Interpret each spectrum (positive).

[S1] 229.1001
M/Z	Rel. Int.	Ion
181.0972	100	C9H13N2O2+ loss of CH4S
125.0698	47	C6H9N2O+ loss of C4H8OS
229.1010	37	C10H17N2O2S+ precursor
153.1012	15	C8H13N2O+ loss of C2H4OS
182.1002	8
Annotation: [M+H]+ of C10H16N2O2S; a weak lead is cyclo(methionylpropyl), CSCCC1NC(=O)C2CCCN2C1=O or something close to it. Confidence 0.60. RT 110 s.
Structure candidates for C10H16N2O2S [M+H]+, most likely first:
cyclo(methionylpropyl), CSCCC1NC(=O)C2CCCN2C1=O, p=0.60
none of these, p=0.40

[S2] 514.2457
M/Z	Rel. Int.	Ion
514.2457	100	C21H36N7O6S+ precursor
167.0823	19	C8H11N2O2+
255.1473	10
175.1226	5	C11H15N2+
140.0825	3	C6H10N3O+
104.0535	3	C4H10NS+
115.0883	3
195.0750	2
360.6951	2
158.0918	2	C6H12N3O2+
116.0708	2	C5H10NO2+
256.1476	2	C12H22N3OS+
126.0557	2	C6H8NO2+
84.0809	2	C5H10N+
244.1543	2
84.0437	2	C4H6NO+
203.1027	1
86.0974	1	C5H12N+
168.0859	1
219.1599	1
129.1012	1	C6H13N2O+
130.0562	1
212.1403	1
230.1523	1
136.0714	1	C3H10N3O3+
114.1016	1	C5H12N3+
507.7316	1
159.1137	1	C7H15N2O2+
171.1127	1	C8H15N2O2+
186.0728	1
99.0918	1	C5H11N2+
454.7364	1
229.1533	1	C11H21N2O3+
Annotation: Likely formula C21H35N7O6S ([M+H]+, ion C21H36N7O6S+). Confidence 0.78. RT 101 s.
Structure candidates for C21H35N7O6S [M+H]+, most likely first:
CSCCC(NC(=O)C1CCC(=O)N1)C(=O)N1CCCC1C(=O)NC(CCCNC(=N)N)C(=O)O (in silico), p=0.10
none of these, p=0.90

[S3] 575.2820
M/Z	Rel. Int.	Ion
575.2827	100	C27H39N6O8+ precursor
245.1294	49	C14H17N2O2+
331.1613	49	C13H23N4O6+
120.0806	45	C8H10N+
217.1339	35	C13H17N2O+
428.2139	31
226.1182	22	C10H16N3O3+
198.1258	14
217.0852	14	C13H13O3+
332.1637	11
234.1124	10	C13H16NO3+
216.0964	10
429.2165	9
126.0534	8	C4H6N4O+•
115.0875	7	C5H11N2O+
246.1325	7
470.2440	6
195.1120	6	C10H15N2O2+
342.1791	6
244.1282	4	C10H18N3O4+
86.0943	4
314.1349	4	C13H20N3O6+
98.0583	4
121.0830	4
84.0443	4	C4H6NO+
120.0586	4
213.1228	4	C10H17N2O3+
572.3218	3
573.2817	3
84.0808	3	C5H10N+
227.1236	3
524.7443	3
324.1746	3
442.2427	3
341.1856	3	C20H25N2O3+
525.2928	3
Annotation: Likely NC(=O)CCC(NC(=O)C1CCCN1C(=O)C1CCCN1C(=O)C(N)Cc1ccccc1)C(=O)NC(CO)C(=O)O or a close isomer (C27H38N6O8, [M+H]+). Likely class: Polypeptides. Confidence 0.75. RT 104 s.
Structure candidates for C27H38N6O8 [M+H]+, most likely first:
NC(=O)CCC(NC(=O)C1CCCN1C(=O)C1CCCN1C(=O)C(N)Cc1ccccc1)C(=O)NC(CO)C(=O)O, p=0.75
none of these, p=0.25

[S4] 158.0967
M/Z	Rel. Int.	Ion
158.0965	100	C11H12N+ precursor
143.0729	37	C10H9N+•
86.0967	6
144.0758	4
130.0661	4	C9H8N+ loss of C2H4
142.0684	4
117.0554	2
115.0554	2
125.0024	1
Annotation: Likely formula C11H11N ([M+H]+, ion C11H12N+). This scan alone may not settle the call. Confidence 0.92. RT 98 s.

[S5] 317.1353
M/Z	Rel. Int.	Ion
148.0605	100	C5H10NO4+ loss of C8H11NO3
142.0861	64	C7H12NO2+ loss of C6H9NO5
143.1186	57	C7H15N2O+ loss of C6H6O6
86.0955	44	C5H12N+
102.0539	43	C4H8NO2+
84.0444	37	C4H6NO+
130.0511	27	C8H6N2+•
286.1664	22
110.0705	14
171.1133	14	C8H15N2O2+ loss of C5H6O5
315.1470	14
129.1027	13	C6H13N2O+ loss of C7H8O6
150.0584	13
84.0812	12	C5H10N+
244.1308	11
244.1682	11
173.1272	10	C8H17N2O2+ loss of C5H4O5
136.0748	9	C8H10NO+ loss of C5H11NO6
159.1161	9	C12H15+ loss of CH6N2O7
188.0688	9
199.1150	9
143.0891	7
116.0696	7	C5H10NO2+
274.1238	7
227.1152	6
183.1597	6
173.0961	6	C12H13O+ loss of CH8N2O6
149.0621	6
205.1137	5
106.0527	5
250.0518	5
235.1188	5	C10H19O6+ loss of C3H2N2O
146.0627	5
229.1260	5
300.1687	5
147.0770	5	C5H11N2O3+ loss of C8H10O4
Annotation: Likely formula C13H20N2O7 ([M+H]+, ion C13H21N2O7+). Likely class: Carboxylic acids and derivatives. This scan alone may not settle the call. Confidence 0.87. RT 106 s.

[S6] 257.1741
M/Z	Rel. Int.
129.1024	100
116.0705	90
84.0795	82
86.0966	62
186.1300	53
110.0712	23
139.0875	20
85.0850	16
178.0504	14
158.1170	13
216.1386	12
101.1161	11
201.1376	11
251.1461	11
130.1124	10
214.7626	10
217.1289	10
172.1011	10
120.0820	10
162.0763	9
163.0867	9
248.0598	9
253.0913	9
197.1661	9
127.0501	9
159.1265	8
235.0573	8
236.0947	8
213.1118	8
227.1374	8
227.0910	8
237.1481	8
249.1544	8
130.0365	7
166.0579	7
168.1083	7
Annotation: Low-mass fragments fit 86.0966 C5H12N+, 84.0795 C5H10N+. Possible markers: 86.0966 (leucine or isoleucine immonium), 84.0795 (lysine or pipecolate immonium). No confident formula. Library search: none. RT 107 s.

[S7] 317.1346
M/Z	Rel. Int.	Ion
148.0600	100	C5H10NO4+ loss of C8H11NO3
142.0862	77	C7H12NO2+ loss of C6H9NO5
86.0955	55	C5H12N+
102.0554	52	C4H8NO2+
130.0500	49	C5H8NO3+ loss of C8H13NO4
315.1493	34
143.1189	33	C7H15N2O+ loss of C6H6O6
171.1043	32	C12H13N+•
84.0423	30
286.1670	29
159.1138	25	C7H15N2O2+ loss of C6H6O5
149.0646	22
120.0805	22	C8H10N+ loss of C5H11NO7
136.0752	20	C8H10NO+ loss of C5H11NO6
129.1026	19	C6H13N2O+ loss of C7H8O6
227.1162	16	C11H17NO4+•
84.0807	15	C5H10N+
188.0729	15
110.0720	14
239.1424	14
143.0942	14
128.0692	12	C6H10NO2+ loss of C7H11NO5
240.1355	11
150.0630	10
259.0944	10
199.1266	9
146.0612	9
170.0823	9
147.1146	9
187.1042	8
243.0952	8
83.0614	8	C4H7N2+
115.0806	8
226.1641	8
187.0860	7	C11H11N2O+ loss of C2H10O6
223.0907	7	C7H15N2O6+ loss of C6H6O
Annotation: Best ion formula, uncertain: C13H21N2O7+. Likely class: Carboxylic acids and derivatives. Confidence 0.58. RT 107 s.

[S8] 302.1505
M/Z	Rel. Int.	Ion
302.1504	100	C16H20N3O3+ precursor
205.0976	22	C11H13N2O2+ loss of C5H7NO
157.1337	15
188.0705	14	C11H10NO2+ loss of C5H10N2O
86.0963	8	C5H12N+
185.1281	8
116.0709	4	C5H10NO2+ loss of C11H10N2O
206.1009	4
146.0600	2	C9H8NO+ loss of C7H12N2O2
189.0733	2
159.0918	2	C10H11N2+ loss of C6H9NO3
256.1455	2	C15H18N3O+ loss of CH2O2
125.0717	2	C6H9N2O+ loss of C10H11NO2
231.1679	1
132.0814	1	C9H10N+ loss of C7H10N2O3
110.0695	1
118.0655	1	C8H8N+ loss of C8H12N2O3
144.0836	1
118.0851	1	C5H12NO2+ loss of C11H8N2O
130.0675	1
136.0759	1	C8H10NO+ loss of C8H10N2O2
129.1025	1	C6H13N2O+ loss of C10H7NO2
158.1346	1
Annotation: [M+H]+ of C16H19N3O3; a weak lead is prolyltryptophan, O=C(O)C(Cc1c[nH]c2ccccc12)NC(=O)C1CCCN1 or something close to it. Likely class: Carboxylic acids and derivatives. Confidence 0.51. RT 99 s.
Structure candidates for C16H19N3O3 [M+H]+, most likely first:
prolyltryptophan, O=C(O)C(Cc1c[nH]c2ccccc12)NC(=O)C1CCCN1, p=0.41
none of these, p=0.59

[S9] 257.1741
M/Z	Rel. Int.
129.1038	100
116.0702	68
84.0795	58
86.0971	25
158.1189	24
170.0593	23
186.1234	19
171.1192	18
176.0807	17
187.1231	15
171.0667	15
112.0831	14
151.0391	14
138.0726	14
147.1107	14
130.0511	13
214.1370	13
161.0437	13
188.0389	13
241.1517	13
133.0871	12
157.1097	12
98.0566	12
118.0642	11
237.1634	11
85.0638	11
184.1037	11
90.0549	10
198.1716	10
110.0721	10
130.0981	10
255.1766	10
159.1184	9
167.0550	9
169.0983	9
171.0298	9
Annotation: Low-mass fragments fit 86.0971 C5H12N+, 84.0795 C5H10N+. Possible markers: 86.0971 (leucine or isoleucine immonium), 84.0795 (lysine or pipecolate immonium). No confident formula. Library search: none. RT 108 s.

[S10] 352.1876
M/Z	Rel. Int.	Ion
143.1184	100	C7H15N2O+
86.0958	42	C5H12N+
171.1122	36	C8H15N2O2+ loss of C9H11NO3
182.0816	34	C9H12NO3+ loss of C8H14N2O2
350.2061	28
136.0728	13
110.0721	13
165.0558	13	C12H7N+•
84.0819	7	C5H10N+
120.0820	7
183.0814	6	C13H11O+ loss of C4H15N3O4
235.1125	5
130.0639	5	C9H8N+
185.0937	5
129.0992	4
137.0792	4
144.1211	4
Annotation: [M+H]+ of C17H25N3O5; a weak lead is Gly-Leu-Tyr, CC(C)CC(NC(=O)CN)C(=O)NC(Cc1ccc(O)cc1)C(=O)O or something close to it. Confidence 0.51. RT 108 s.
Structure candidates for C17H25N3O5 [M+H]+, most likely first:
Gly-Leu-Tyr, CC(C)CC(NC(=O)CN)C(=O)NC(Cc1ccc(O)cc1)C(=O)O, p=0.29
Gly-Ile-Tyr, CCC(C)C(NC(=O)CN)C(=O)NC(Cc1ccc(O)cc1)C(=O)O, p=0.16
none of these, p=0.55

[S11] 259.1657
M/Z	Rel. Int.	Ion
259.1653	100	C12H23N2O4+ precursor
84.0807	43	C5H10N+ loss of C7H13NO4
136.0747	24	C8H10NO+ loss of C4H13NO3
129.1021	21	C6H13N2O+ loss of C6H10O3
86.0957	18	C5H12N+ loss of C7H11NO4
130.0844	15
170.0581	15	C8H10O4+•
120.0802	12	C8H10N+ loss of C4H13NO4
116.0694	9	C5H10NO2+ loss of C7H13NO2
235.0501	9
85.0618	9
186.1233	9
147.1150	8
107.0482	8	C7H7O+ loss of C5H16N2O3
233.1299	7
155.0824	7	C7H11N2O2+ loss of C5H12O2
187.0867	7
160.0950	5
175.1099	5
104.1105	4
171.0655	4	C8H11O4+ loss of C4H12N2
237.1375	4
102.0508	4
219.1098	4
217.0389	4
178.0430	4
147.0484	4
214.1411	4
219.1410	4
121.0660	4
201.1290	4
106.0503	3	C3H8NO3+ loss of C9H15NO
112.0238	3
112.0818	3
115.0717	3
159.0952	3
Annotation: Best ion formula, uncertain: C12H23N2O4+. Likely class: Carboxylic acids and derivatives. Confidence 0.53. RT 109 s.
Structure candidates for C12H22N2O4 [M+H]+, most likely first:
N6-Cyclopentyloxycarbon-yl-lysine (Cyc), NC(CCCCNC(=O)OC1CCCC1)C(=O)O, p=0.14
none of these, p=0.86

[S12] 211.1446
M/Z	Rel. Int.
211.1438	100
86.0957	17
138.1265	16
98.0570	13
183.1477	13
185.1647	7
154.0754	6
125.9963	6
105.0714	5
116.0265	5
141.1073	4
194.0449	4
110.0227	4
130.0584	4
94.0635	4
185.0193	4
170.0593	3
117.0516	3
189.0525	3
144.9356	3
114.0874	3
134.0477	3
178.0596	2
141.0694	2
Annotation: [M+H]+ of C11H18N2O2; a weak lead is Cyclo(proline-leucine), CC(C)CC1NC(=O)C2CCCN2C1=O or something close to it. RT 106 s.

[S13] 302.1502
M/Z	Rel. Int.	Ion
302.1494	100	C16H20N3O3+ precursor
205.0971	26	C11H13N2O2+ loss of C5H7NO
188.0714	19	C11H10NO2+ loss of C5H10N2O
146.0596	9	C9H8NO+ loss of C7H12N2O2
86.0974	7	C5H12N+
157.1339	7
159.0911	6	C10H11N2+ loss of C6H9NO3
118.0655	5	C8H8N+ loss of C8H12N2O3
170.0608	3	C11H8NO+ loss of C5H12N2O2
130.0642	3	C9H8N+ loss of C7H12N2O3
144.0781	3
206.0989	2
116.0695	2	C5H10NO2+ loss of C11H10N2O
84.0810	2	C5H10N+
132.0794	2	C9H10N+ loss of C7H10N2O3
125.0666	2
256.1491	2
185.1314	2	C14H17+ loss of C2H3N3O3
142.0668	2
110.0739	2
129.0998	2
189.0705	1	C15H9+ loss of CH11N3O3
158.1323	1
197.1257	1
261.1274	1
136.0763	1	C8H10NO+ loss of C8H10N2O2
Annotation: [M+H]+ of C16H19N3O3; a weak lead is prolyltryptophan, O=C(O)C(Cc1c[nH]c2ccccc12)NC(=O)C1CCCN1 or something close to it. Likely class: Carboxylic acids and derivatives. Confidence 0.50. RT 99 s.
Structure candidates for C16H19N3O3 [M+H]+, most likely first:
prolyltryptophan, O=C(O)C(Cc1c[nH]c2ccccc12)NC(=O)C1CCCN1, p=0.41
none of these, p=0.59

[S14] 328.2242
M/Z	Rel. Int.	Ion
116.0708	100	C5H10NO2+
185.1653	97	C10H21N2O+ loss of C6H9NO3
86.0962	77	C5H12N+
213.1597	45	C11H21N2O2+ loss of C5H9NO2
186.1654	14
229.1537	12	C11H21N2O3+ loss of C5H9NO
129.1012	9	C6H13N2O+ loss of C10H17NO3
326.2042	6
110.0719	6	C5H8N3+
84.0808	4	C5H10N+
84.0451	4	C4H6NO+
214.1629	4
Annotation: [M+H]+ of C16H29N3O4; a weak lead is Leu-Val-Pro, CC(C)CC(N)C(=O)NC(C(=O)N1CCCC1C(=O)O)C(C)C or something close to it. Likely class: Carboxylic acids and derivatives. Confidence 0.52. RT 102 s.
Structure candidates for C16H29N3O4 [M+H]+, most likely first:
Ile-Val-Pro, CCC(C)C(N)C(=O)NC(C(=O)N1CCCC1C(=O)O)C(C)C, p=0.10
Val-Ile-Pro, CCC(C)C(NC(=O)C(N)C(C)C)C(=O)N1CCCC1C(=O)O, p=0.08
Leu-Val-Pro, CC(C)CC(N)C(=O)NC(C(=O)N1CCCC1C(=O)O)C(C)C, p=0.06
Val-Leu-Pro, CC(C)CC(NC(=O)C(N)C(C)C)C(=O)N1CCCC1C(=O)O, p=0.04
none of these, p=0.72

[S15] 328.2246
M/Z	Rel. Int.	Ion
116.0703	100	C5H10NO2+
185.1655	96	C10H21N2O+ loss of C6H9NO3
213.1624	54
86.0963	49	C5H12N+
186.1703	10
110.0721	7
229.1571	7
129.1024	6	C6H13N2O+ loss of C10H17NO3
117.0742	4
Annotation: [M+H]+ of C16H29N3O4; a weak lead is Leu-Val-Pro, CC(C)CC(N)C(=O)NC(C(=O)N1CCCC1C(=O)O)C(C)C or something close to it. Likely class: Carboxylic acids and derivatives. Confidence 0.52. RT 103 s.
Structure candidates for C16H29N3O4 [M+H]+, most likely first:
Ile-Val-Pro, CCC(C)C(N)C(=O)NC(C(=O)N1CCCC1C(=O)O)C(C)C, p=0.10
Val-Ile-Pro, CCC(C)C(NC(=O)C(N)C(C)C)C(=O)N1CCCC1C(=O)O, p=0.08
Leu-Val-Pro, CC(C)CC(N)C(=O)NC(C(=O)N1CCCC1C(=O)O)C(C)C, p=0.06
Val-Leu-Pro, CC(C)CC(NC(=O)C(N)C(C)C)C(=O)N1CCCC1C(=O)O, p=0.04
none of these, p=0.72

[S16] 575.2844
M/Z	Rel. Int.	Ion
575.2843	100	C27H39N6O8+ precursor
428.2173	35	C23H30N3O5+ loss of C4H9N3O3
331.1617	34	C13H23N4O6+
245.1298	31	C14H17N2O2+
120.0808	26	C8H10N+
217.1332	24	C13H17N2O+
226.1196	16
217.0815	12
216.0985	10	C8H14N3O4+
429.2195	10
470.2395	8	C24H32N5O5+ loss of C3H7NO3
246.1303	8
332.1642	8
126.0557	6	C6H8NO2+
195.1158	5	C15H15+
98.0609	4	C5H8NO+
234.1120	4	C13H16NO3+
227.1217	4
86.0950	4
557.2839	4
115.0858	4	C5H11N2O+
314.1381	3
116.0702	3	C5H10NO2+
187.1095	3
573.2895	3
213.1618	3	C16H21+
296.1356	2
341.2012	2
471.2303	2
358.1980	2
203.1024	2
313.1491	2	C13H21N4O5+
328.2281	2	C21H30NO2+
341.1811	2	C15H25N4O5+
110.0705	2	C5H8N3+
198.1270	2	C14H16N+
Annotation: Likely NC(=O)CCC(NC(=O)C1CCCN1C(=O)C1CCCN1C(=O)C(N)Cc1ccccc1)C(=O)NC(CO)C(=O)O or a close isomer (C27H38N6O8, [M+H]+). Likely class: Polypeptides. This scan alone may not settle the call. Confidence 0.74. RT 103 s.
Structure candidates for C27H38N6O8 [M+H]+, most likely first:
NC(=O)CCC(NC(=O)C1CCCN1C(=O)C1CCCN1C(=O)C(N)Cc1ccccc1)C(=O)NC(CO)C(=O)O, p=0.74
none of these, p=0.26

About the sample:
Source given for the study: Homo sapiens
Mass spectrometer: maXis
Study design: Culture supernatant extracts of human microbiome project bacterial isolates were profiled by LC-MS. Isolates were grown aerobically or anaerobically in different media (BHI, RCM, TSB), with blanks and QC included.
Sample: method: C18 reverse phase, positive ESI, maXis Impact HD; medium: tryptic soy broth; setting: anaerobic; strain: Bifidobacterium angulatum F16 22; extract: SPE, 100% methanol elution; material: culture supernatant
Data set: HMP cultures full set
